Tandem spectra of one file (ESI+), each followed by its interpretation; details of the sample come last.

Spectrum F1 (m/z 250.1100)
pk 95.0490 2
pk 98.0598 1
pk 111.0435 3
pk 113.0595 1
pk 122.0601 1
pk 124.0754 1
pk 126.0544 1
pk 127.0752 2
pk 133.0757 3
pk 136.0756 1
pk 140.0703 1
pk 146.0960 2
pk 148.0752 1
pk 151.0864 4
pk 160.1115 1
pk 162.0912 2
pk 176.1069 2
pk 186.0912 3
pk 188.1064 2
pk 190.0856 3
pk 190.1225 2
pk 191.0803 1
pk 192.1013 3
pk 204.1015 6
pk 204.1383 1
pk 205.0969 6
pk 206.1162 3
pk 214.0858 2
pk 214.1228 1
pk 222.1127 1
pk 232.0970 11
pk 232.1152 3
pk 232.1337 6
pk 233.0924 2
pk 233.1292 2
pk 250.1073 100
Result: Probably not a sample metabolite as such: calcium adduct ion, CaC10H18N4O+. Estimated probability 0.53. Retention 1.0 min.

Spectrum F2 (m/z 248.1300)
pk 84.9597 1
pk 100.0755 1 <C5H10NO+>
pk 111.0439 1 <C6H7O2+>
pk 130.0651 1 <C9H8N+>
pk 138.0547 1 <C7H8NO2+>
pk 151.0742 1 <C9H11O2+>
pk 152.0704 1 <C8H10NO2+>
pk 155.0697 1 <C8H11O3+>
pk 158.0598 1 <C10H8NO+>
pk 159.0675 1 <C10H9NO+•>
pk 167.0708 1 <C9H11O3+>
pk 186.1279 1 <C13H16N+>
pk 188.1069 1 <C12H14NO+>
pk 189.1010 1
pk 195.1014 1 <C11H15O3+>
pk 202.0847 3
pk 202.1227 2 <C13H16NO+>
pk 204.1147 1 <C13H16O2+•>
pk 204.1376 1 <C13H18NO+>
pk 213.0753 2
pk 218.0662 1
pk 224.9315 1
pk 230.0811 2
pk 230.1168 4 <C14H16NO2+>
pk 230.1544 1
pk 231.0862 1
pk 231.1117 1
pk 248.1281 100 <C14H18NO3+ (precursor)>
Result: C14H18NO3+; most likely C14H17NO3 as [M+H]+. No structure assigned. Estimated probability 0.71. Retention 1.0 min.

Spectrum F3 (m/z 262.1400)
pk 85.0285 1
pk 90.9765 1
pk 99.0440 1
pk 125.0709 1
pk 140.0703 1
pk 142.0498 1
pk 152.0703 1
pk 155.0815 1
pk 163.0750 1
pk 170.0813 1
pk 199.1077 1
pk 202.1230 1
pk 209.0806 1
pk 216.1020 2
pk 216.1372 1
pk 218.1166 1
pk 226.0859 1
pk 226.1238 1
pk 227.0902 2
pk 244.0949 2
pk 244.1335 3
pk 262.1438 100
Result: By mass alone: 170.0813 C8H12NO3+, 155.0815 C7H11N2O2+, 152.0703 C8H10NO2+, 142.0498 C6H8NO3+, 140.0703 C7H10NO2+, 125.0709 C6H9N2O+, 99.0440 C5H7O2+, 85.0285 C4H5O2+. Retention 1.0 min.

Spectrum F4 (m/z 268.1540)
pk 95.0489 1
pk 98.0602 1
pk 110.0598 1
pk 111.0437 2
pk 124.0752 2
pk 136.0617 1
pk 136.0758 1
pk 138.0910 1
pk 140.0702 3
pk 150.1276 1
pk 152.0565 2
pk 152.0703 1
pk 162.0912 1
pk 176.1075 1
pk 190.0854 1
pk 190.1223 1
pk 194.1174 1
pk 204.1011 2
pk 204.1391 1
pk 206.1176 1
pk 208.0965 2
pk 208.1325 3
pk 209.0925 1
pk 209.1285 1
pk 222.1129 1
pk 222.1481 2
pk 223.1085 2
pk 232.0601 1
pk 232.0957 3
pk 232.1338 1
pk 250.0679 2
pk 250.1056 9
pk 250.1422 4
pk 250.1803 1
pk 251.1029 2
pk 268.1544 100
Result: Ion formula C14H22NO4+; adduct and structure open. Retention 1.0 min.

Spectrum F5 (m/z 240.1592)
pk 84.0806 1 <C5H10N+>
pk 89.0597 3
pk 97.0282 1 <C5H5O2+>
pk 99.0439 1 <C5H7O2+>
pk 133.0855 2
pk 136.0753 1 <C8H10NO+>
pk 148.0751 1
pk 150.0908 1 <C9H12NO+>
pk 152.0704 1 <C8H10NO2+>
pk 162.0907 1 <C10H12NO+>
pk 164.0701 1
pk 173.0809 1
pk 176.0703 1
pk 176.1064 1 <C11H14NO+>
pk 178.0854 1 <C10H12NO2+>
pk 180.1012 2 <C10H14NO2+>
pk 180.1373 2 <C11H18NO+>
pk 181.0969 1
pk 182.0810 11 <C9H12NO3+>
pk 182.1159 1
pk 182.1536 2 <C11H20NO+>
pk 194.0806 2
pk 194.1177 1 <C11H16NO2+>
pk 194.1534 1 <C12H20NO+>
pk 195.1238 6
pk 204.0645 1
pk 204.1009 1
pk 212.1642 1 <C12H22NO2+>
pk 216.9499 1
pk 222.0757 7
pk 222.1110 4
pk 222.1479 5 <C13H20NO2+>
pk 222.1830 1
pk 223.1084 2
pk 240.1590 100 <C13H22NO3+ (precursor)>
Result: Tentative composition C13H22NO3+. Estimated probability 0.88. Retention 1.0 min.

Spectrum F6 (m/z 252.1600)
pk 83.0491 3 <C5H7O+>
pk 108.0802 2 <C7H10N+>
pk 111.0439 12 <C6H7O2+>
pk 124.0756 25 <C7H10NO+>
pk 136.0616 6
pk 136.0754 1 <C8H10NO+>
pk 148.0754 1 <C9H10NO+>
pk 150.0914 1 <C9H12NO+>
pk 152.0703 2 <C8H10NO2+>
pk 160.0750 1
pk 162.0911 1 <C10H12NO+>
pk 164.1071 1 <C10H14NO+>
pk 166.0861 1 <C9H12NO2+>
pk 176.1069 1 <C11H14NO+>
pk 177.1148 2
pk 178.0858 2 <C10H12NO2+>
pk 180.1014 1 <C10H14NO2+>
pk 188.1064 3 <C12H14NO+>
pk 190.0862 1 <C11H12NO2+>
pk 192.1015 3 <C11H14NO2+>
pk 192.1382 2 <C12H18NO+>
pk 193.0962 2
pk 194.1174 1 <C11H16NO2+>
pk 206.0808 2
pk 206.1169 3 <C12H16NO2+>
pk 207.1132 1
pk 208.0962 1 <C11H14NO3+>
pk 208.1696 1 <C13H22NO+>
pk 216.1017 3
pk 234.0757 3
pk 234.1119 25
pk 234.1461 3
pk 235.1072 2
pk 252.1591 100 <C14H22NO3+ (precursor)>
Result: Tentative composition C14H22NO3+. Estimated probability 0.69. Retention 1.0 min.

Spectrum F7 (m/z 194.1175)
pk 84.0571 1
pk 85.0285 1
pk 85.0604 1
pk 95.0602 1
pk 97.0285 1
pk 99.0442 1
pk 107.0491 3 <C7H7O+>
pk 124.0501 1
pk 127.0388 3
pk 130.0164 3
pk 134.0961 1
pk 135.0439 38 <C8H7O2+>
pk 136.0754 1
pk 138.0657 2
pk 141.9703 2
pk 145.0492 1
pk 148.0271 1
pk 148.0506 2
pk 148.0754 2 <C9H10NO+>
pk 148.1115 2 <C10H14N+>
pk 149.0708 2
pk 149.1069 1
pk 150.0912 2
pk 152.0705 1
pk 156.0764 1
pk 162.0293 1
pk 166.0857 2 <C9H12NO2+>
pk 167.0556 1
pk 170.9731 2
pk 176.0694 4
pk 176.0820 1
pk 176.1065 8 <C11H14NO+>
pk 176.1428 1
pk 179.0937 1
pk 181.0717 1
pk 194.1172 100 <C11H16NO2+ (precursor)>
Result: C11H16NO2+; most likely C11H15NO2 as [M+H]+. No structure assigned. A better scan would help confirm this. Estimated probability 0.73. Retention 1.0 min.

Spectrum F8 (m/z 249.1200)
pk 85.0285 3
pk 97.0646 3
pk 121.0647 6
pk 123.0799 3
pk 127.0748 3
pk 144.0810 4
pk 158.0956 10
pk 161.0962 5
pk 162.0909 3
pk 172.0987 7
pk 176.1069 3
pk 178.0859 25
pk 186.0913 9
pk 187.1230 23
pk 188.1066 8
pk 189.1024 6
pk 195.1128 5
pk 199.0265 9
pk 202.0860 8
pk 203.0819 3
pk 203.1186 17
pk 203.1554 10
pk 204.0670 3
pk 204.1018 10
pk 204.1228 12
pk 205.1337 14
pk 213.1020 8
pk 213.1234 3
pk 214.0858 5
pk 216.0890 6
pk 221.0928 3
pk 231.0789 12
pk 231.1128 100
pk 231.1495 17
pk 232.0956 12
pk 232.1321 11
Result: By mass alone: 121.0647 C8H9O+. Retention 1.0 min.

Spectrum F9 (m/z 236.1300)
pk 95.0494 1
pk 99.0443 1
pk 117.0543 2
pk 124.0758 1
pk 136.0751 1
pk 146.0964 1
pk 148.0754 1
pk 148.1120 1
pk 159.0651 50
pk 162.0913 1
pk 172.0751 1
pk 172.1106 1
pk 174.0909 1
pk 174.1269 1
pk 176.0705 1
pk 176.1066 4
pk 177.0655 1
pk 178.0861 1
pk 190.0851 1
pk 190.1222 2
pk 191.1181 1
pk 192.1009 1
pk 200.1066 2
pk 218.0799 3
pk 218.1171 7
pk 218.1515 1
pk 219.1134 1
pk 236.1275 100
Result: C13H18NO3+; most likely C13H17NO3 as [M+H]+. No structure assigned. Retention 1.1 min.

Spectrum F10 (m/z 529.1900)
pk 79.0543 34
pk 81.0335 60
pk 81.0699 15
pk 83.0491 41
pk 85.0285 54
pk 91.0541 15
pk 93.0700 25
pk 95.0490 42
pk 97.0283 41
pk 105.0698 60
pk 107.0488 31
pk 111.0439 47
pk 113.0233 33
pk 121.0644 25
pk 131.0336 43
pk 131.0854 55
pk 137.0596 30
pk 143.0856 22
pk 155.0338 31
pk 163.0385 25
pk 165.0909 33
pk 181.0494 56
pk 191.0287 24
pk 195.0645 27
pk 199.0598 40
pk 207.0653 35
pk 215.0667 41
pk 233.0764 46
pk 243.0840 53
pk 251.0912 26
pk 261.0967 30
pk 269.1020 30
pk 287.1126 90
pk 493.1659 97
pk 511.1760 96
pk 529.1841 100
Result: By mass alone: 165.0909 C10H13O2+, 155.0338 C7H7O4+, 143.0856 C11H11+, 137.0596 C8H9O2+, 131.0854 C10H11+, 131.0336 C5H7O4+, 121.0644 C8H9O+, 113.0233 C5H5O3+, 111.0439 C6H7O2+, 107.0488 C7H7O+, 105.0698 C8H9+, 97.0283 C5H5O2+, 95.0490 C6H7O+, 93.0700 C7H9+, 91.0541 C7H7+, 85.0285 C4H5O2+, 83.0491 C5H7O+, 81.0699 C6H9+, 81.0335 C5H5O+, 79.0543 C6H7+. Candidate ion formulas, none certain: C22H34NaO13+ (91% of fragment height). Retention 1.1 min.

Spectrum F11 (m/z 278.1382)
pk 95.0490 1 <C6H7O+>
pk 111.0439 1 <C6H7O2+>
pk 126.0661 1
pk 137.0594 1 <C8H9O2+>
pk 144.0653 2 <C6H10NO3+>
pk 151.0755 1 <C9H11O2+>
pk 179.0695 1 <C10H11O3+>
pk 190.0852 1 <C11H12NO2+>
pk 190.1224 1 <C12H16NO+>
pk 197.0802 1 <C10H13O4+>
pk 200.1071 1 <C13H14NO+>
pk 214.1233 1 <C14H16NO+>
pk 215.0902 1
pk 216.1389 1 <C14H18NO+>
pk 218.1174 1 <C13H16NO2+>
pk 219.1123 1
pk 232.0961 1 <C13H14NO3+>
pk 232.1334 2 <C14H18NO2+>
pk 234.1488 1 <C14H20NO2+>
pk 242.1175 1 <C15H16NO2+>
pk 242.1534 1
pk 243.0857 2
pk 260.0938 2
pk 260.1249 4
pk 260.1648 2
pk 261.1234 2
pk 278.1390 100 <C15H20NO4+ (precursor)>
Result: Ion formula C15H20NO4+; adduct and structure open. Estimated probability 1.00. Retention 1.1 min.

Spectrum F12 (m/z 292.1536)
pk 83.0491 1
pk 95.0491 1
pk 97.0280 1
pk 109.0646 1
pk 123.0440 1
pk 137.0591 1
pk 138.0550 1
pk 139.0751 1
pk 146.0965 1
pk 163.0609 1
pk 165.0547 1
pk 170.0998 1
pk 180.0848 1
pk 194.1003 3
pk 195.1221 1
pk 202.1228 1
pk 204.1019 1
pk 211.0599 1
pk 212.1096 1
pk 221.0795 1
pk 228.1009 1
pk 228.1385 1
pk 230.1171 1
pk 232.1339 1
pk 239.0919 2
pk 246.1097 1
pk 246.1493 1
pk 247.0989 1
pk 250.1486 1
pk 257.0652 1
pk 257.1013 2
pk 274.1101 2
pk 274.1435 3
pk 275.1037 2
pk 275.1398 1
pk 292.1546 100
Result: Tentative composition C16H22NO4+. Retention 1.1 min.

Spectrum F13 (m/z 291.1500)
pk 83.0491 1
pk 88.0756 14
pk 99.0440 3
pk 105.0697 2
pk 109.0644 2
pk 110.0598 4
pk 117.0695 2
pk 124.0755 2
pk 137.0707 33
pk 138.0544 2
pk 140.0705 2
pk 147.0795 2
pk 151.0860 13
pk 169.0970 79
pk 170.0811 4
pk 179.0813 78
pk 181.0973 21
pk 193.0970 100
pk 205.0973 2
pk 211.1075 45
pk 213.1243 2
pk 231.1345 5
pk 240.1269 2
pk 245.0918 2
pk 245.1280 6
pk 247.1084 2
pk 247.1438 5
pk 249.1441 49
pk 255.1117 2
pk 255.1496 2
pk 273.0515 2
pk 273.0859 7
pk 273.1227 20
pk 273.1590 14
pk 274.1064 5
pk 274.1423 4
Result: By mass alone: 169.0970 C8H13N2O2+, 88.0756 C4H10NO+. Retention 1.2 min.

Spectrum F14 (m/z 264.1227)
pk 95.0491 2
pk 98.0600 1
pk 109.0646 1
pk 111.0436 1
pk 123.0437 1
pk 134.0806 1
pk 137.0593 1
pk 144.0653 41 <C6H10NO3+>
pk 174.0905 1
pk 178.0863 1
pk 190.0711 6
pk 200.1071 2 <C13H14NO+>
pk 202.1223 2
pk 204.1017 2 <C12H14NO2+>
pk 205.0964 1
pk 211.0955 1
pk 218.0815 1
pk 218.1157 3
pk 219.1105 1
pk 220.1331 1
pk 228.1012 1
pk 228.1386 1
pk 229.0704 1
pk 246.1109 9
pk 246.1491 3
pk 247.1069 1
pk 264.1229 100 <C14H18NO4+ (precursor)>
Result: C14H18NO4+; most likely C14H17NO4 as [M+H]+. No structure assigned. Estimated probability 0.76. Retention 1.2 min.
Structure candidates for C14H17NO4 [M+H]+, most likely first: 2-morpholin-4-yl-4-oxo-4-phenylbutanoic acid, O=C(CC(C(=O)O)N1CCOCC1)c1ccccc1: 0.31 | none of these: 0.69

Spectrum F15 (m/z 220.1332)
pk 80.0260 1 <C5H4O+•>
pk 90.0546 1 <C3H8NO2+>
pk 110.0598 1 <C6H8NO+>
pk 111.0434 1 <C6H7O2+>
pk 120.0573 4 <C8H8O+•>
pk 124.0753 1 <C7H10NO+>
pk 125.0591 1 <C7H9O2+>
pk 128.0702 1 <C6H10NO2+>
pk 138.0546 1 <C7H8NO2+>
pk 142.0862 1 <C7H12NO2+>
pk 160.1111 1 <C11H14N+>
pk 167.0696 1
pk 170.0804 1
pk 174.0907 1 <C11H12NO+>
pk 174.1273 3 <C12H16N+>
pk 176.1060 1 <C11H14NO+>
pk 184.0960 1
pk 189.0644 1
pk 192.0999 1
pk 202.0830 1
pk 202.1050 1
pk 202.1219 5 <C13H16NO+>
pk 203.0805 1
pk 218.0267 1
pk 220.1323 100 <C13H18NO2+ (precursor)>
Result: C13H18NO2+; most likely C13H17NO2 as [M+H]+. No structure assigned. Estimated probability 0.79. Retention 1.3 min.

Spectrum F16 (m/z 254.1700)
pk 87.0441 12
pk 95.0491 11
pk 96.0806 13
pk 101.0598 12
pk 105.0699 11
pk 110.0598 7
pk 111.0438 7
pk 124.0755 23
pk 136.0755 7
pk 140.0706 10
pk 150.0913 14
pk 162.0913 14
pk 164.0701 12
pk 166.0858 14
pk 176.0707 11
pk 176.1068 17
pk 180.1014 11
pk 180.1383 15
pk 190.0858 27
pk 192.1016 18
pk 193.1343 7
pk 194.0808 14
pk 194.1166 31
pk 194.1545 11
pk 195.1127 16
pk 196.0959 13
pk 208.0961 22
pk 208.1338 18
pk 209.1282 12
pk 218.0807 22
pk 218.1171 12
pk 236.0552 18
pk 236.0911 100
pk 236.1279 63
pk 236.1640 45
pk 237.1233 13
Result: By mass alone: 105.0699 C8H9+, 96.0806 C6H10N+. Retention 1.3 min.
